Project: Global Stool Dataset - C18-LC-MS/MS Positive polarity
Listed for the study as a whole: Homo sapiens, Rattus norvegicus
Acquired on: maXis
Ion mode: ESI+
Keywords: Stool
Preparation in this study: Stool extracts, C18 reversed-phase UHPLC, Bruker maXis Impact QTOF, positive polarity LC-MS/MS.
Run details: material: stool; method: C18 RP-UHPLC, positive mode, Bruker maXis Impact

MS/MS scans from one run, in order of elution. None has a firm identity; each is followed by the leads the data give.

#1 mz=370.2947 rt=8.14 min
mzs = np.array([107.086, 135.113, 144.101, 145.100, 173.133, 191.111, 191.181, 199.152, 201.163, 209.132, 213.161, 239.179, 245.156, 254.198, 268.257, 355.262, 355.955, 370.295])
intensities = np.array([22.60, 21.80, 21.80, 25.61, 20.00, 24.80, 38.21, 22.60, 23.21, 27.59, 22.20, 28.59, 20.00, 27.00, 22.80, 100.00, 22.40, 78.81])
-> Best ion formula, uncertain: C21H40NO4+. Some main peaks are unassigned, so the spectrum may be mixed.

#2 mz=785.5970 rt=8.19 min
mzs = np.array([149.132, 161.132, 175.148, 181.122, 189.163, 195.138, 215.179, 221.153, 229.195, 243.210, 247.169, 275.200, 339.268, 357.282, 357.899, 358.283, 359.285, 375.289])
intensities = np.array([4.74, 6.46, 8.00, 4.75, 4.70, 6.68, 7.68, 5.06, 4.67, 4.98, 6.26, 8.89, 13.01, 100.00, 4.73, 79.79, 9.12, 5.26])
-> Best ion formula, uncertain: C48H81O8+. This scan alone may not settle the call. Some main peaks are unassigned, so the spectrum may be mixed.

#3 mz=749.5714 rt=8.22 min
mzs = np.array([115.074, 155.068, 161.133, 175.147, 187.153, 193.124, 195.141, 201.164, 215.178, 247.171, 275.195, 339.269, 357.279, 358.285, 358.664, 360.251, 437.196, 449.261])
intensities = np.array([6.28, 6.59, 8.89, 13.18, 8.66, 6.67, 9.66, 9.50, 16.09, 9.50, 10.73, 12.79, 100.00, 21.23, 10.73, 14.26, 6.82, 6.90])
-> Best ion formula, uncertain: C48H77O6+.
Peak formulas, by exact mass: m/z 358.285 C24H38O2+•; m/z 357.279 C24H37O2+; m/z 339.269 C24H35O+; m/z 215.178 C16H23+; m/z 201.164 C15H21+; m/z 175.147 C13H19+; m/z 161.133 C12H17+; m/z 115.074 C6H11O2+

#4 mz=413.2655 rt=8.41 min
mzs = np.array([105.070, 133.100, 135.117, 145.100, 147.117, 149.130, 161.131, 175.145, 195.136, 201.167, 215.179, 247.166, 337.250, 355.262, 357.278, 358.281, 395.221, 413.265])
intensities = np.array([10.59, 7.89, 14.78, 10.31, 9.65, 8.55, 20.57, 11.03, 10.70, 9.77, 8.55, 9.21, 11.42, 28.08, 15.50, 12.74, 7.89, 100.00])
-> [M+Na]+ of C24H38O4; probably CC(CCC(=O)O)C1CCC2C3CC(=O)C4CC(O)CCC4(C)C3CCC12C or a near isomer. Likely class: Steroids and steroid derivatives.
Structure candidates for C24H38O4 [M+Na]+, most likely first: 7alpha-hydroxy-3-oxo-5beta-cholan-24-oate, CC(CCC(=O)O)C1CCC2C3C(O)CC4CC(=O)CCC4(C)C3CCC12C: 30%; CC(CCC(=O)O)C1CCC2C3CC(=O)C4CC(O)CCC4(C)C3CCC12C: 25%; 3alpha,12beta-Dihydroxy-5beta-chol-9(11)-en-24-oic Acid, CC(CCC(=O)O)C1CCC2C3CCC4CC(O)CCC4(C)C3=CC(O)C12C: 10%; CC(CCC(=O)O)C1CCC2C3C4OC4C4CC(O)CCC4(C)C3CCC12C: 5%; 3beta-Hydroxy-11-oxo-5beta-cholan-24-oic Acid, CC(CCC(=O)O)C1CCC2C3CCC4CC(O)CCC4(C)C3C(=O)CC12C: 4%; other: 26%
Peak formulas, by exact mass: m/z 413.265 precursor; m/z 247.166 C14H24NaO2+; m/z 215.179 C16H23+; m/z 195.136 C10H20NaO2+; m/z 161.131 C12H17+; m/z 147.117 C11H15+; m/z 145.100 C11H13+; m/z 135.117 C10H15+; m/z 133.100 C10H13+; m/z 105.070 C8H9+

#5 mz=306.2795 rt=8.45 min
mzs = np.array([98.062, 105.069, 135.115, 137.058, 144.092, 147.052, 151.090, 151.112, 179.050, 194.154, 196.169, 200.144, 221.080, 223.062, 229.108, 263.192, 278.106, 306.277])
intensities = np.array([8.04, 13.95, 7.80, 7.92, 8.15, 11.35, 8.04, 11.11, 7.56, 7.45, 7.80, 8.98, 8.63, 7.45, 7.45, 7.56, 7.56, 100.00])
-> Best ion formula, uncertain: C20H36NO+.

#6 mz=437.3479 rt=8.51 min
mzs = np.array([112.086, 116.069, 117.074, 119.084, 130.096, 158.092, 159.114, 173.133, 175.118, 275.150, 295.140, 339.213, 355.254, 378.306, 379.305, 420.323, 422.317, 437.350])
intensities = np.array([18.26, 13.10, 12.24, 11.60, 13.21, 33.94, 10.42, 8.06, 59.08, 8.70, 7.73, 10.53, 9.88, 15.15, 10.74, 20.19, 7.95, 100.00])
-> C24H45N4O3+; most likely C24H44N4O3 as [M+H]+. No structure assigned.

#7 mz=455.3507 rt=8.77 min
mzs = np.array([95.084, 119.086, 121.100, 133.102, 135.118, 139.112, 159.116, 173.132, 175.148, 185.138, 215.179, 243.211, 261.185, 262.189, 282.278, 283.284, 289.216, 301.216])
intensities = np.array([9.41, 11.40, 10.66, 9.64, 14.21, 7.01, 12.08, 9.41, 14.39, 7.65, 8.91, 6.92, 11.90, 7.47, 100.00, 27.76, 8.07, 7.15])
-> Ion formula C30H47O3+; adduct and structure open. Some main peaks are unassigned, so the spectrum may be mixed.

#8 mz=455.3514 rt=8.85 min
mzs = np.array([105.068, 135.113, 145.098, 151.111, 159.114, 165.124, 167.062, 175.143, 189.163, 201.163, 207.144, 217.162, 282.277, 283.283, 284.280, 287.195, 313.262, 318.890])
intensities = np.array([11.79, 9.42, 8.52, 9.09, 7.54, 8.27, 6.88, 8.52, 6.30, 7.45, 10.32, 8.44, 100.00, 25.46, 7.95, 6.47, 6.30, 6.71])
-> Ion formula C30H47O3+; adduct and structure open. This scan alone may not settle the call. Some main peaks are unassigned, so the spectrum may be mixed.

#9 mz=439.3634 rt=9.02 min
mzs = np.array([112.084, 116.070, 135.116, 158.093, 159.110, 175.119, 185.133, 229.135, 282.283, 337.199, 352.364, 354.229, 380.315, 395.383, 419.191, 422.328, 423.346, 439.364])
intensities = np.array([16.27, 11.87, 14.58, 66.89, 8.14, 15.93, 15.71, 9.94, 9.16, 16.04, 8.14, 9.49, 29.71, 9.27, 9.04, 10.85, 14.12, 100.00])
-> Probably FA 18:1 amide of arginine, C24H46N4O3, as [M+H]+.

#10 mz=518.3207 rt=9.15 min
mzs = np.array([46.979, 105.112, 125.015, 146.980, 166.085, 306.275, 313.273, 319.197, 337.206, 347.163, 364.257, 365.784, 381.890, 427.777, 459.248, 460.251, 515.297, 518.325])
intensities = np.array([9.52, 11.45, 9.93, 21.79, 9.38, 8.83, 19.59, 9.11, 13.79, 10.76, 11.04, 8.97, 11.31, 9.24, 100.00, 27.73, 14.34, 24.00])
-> A weak lead: LPC 16:0, C24H50NO7P, [M+Na]+.
Peak formulas, by exact mass: m/z 518.325 precursor; m/z 459.248 C21H41NaO7P+ (loss of C3H9N); m/z 313.273 C19H37O3+; m/z 306.275 C18H37NNaO+

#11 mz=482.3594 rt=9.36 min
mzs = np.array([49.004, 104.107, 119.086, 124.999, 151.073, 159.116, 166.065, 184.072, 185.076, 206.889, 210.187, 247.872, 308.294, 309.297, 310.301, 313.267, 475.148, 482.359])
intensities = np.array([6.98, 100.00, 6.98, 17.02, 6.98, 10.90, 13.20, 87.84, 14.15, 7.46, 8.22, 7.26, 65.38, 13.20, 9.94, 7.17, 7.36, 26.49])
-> Probably LPC O-16:0, C24H52NO6P, as [M+H]+. This scan alone may not settle the call.
Peak formulas, by exact mass: m/z 482.359 precursor; m/z 184.072 C5H15NO4P+; m/z 159.116 C12H15+; m/z 124.999 C2H6O4P+; m/z 119.086 C9H11+; m/z 104.107 C5H14NO+

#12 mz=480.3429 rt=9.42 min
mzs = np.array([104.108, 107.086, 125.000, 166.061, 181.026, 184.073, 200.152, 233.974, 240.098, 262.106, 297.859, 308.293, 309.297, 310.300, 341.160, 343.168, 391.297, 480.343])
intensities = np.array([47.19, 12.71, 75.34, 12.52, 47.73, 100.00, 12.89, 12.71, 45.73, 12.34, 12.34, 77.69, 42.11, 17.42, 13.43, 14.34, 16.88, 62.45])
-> C24H51NO6P+; most likely C24H50NO6P as [M+H]+. No structure assigned.

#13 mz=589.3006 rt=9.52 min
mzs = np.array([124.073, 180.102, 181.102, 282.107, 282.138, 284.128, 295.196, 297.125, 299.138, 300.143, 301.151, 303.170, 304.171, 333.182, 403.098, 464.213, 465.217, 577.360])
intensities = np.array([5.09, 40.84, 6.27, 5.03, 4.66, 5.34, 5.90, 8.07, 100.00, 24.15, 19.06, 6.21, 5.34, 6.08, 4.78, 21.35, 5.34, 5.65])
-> Tentatively C=CC1=C(C)C(Cc2[nH]c(Cc3[nH]c(C=C4NC(=O)C(C)=C4CC)c(C)c3CCC(=O)O)c(CCC(=O)O)c2C)NC1=O or a related isomer (C33H40N4O6, [M+H]+).
Peak formulas, by exact mass: m/z 304.171 C21H22NO+; m/z 303.170 C17H23N2O3+; m/z 299.138 C17H19N2O3+; m/z 295.196 C11H27N4O5+; m/z 284.128 C17H18NO3+; m/z 282.107 C12H16N3O5+; m/z 180.102 C10H14NO2+

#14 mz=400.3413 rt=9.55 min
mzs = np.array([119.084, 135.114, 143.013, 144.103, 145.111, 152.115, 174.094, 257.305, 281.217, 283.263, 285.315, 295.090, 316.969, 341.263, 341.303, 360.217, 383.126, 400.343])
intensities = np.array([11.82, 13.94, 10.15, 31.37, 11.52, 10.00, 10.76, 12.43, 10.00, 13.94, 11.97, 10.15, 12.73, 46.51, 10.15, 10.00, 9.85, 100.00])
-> Best ion formula, uncertain: C23H46NO4+.

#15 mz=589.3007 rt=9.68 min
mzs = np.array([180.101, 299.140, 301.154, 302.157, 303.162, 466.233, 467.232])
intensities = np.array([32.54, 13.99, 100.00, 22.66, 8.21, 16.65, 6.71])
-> C33H41N4O6+; most likely C33H40N4O6 as [M+H]+. No structure assigned.
Structure candidates for C33H40N4O6 [M+H]+, most likely first: C=CC1=C(C)C(Cc2[nH]c(Cc3[nH]c(CC4NC(=O)C(C)=C4C=C)c(C)c3CCC(=O)O)c(CCC(=O)O)c2C)NC1=O: 30%; C=CC1=C(C)C(Cc2[nH]c(Cc3[nH]c(CC4NC(=O)C(C=C)=C4C)c(C)c3CCC(=O)O)c(CCC(=O)O)c2C)NC1=O (in silico): 3%; other: 67%
Peak formulas, by exact mass: m/z 467.232 C30H31N2O3+; m/z 466.233 C26H32N3O5+; m/z 301.154 C17H21N2O3+; m/z 299.140 C17H19N2O3+; m/z 180.101 C10H14NO2+
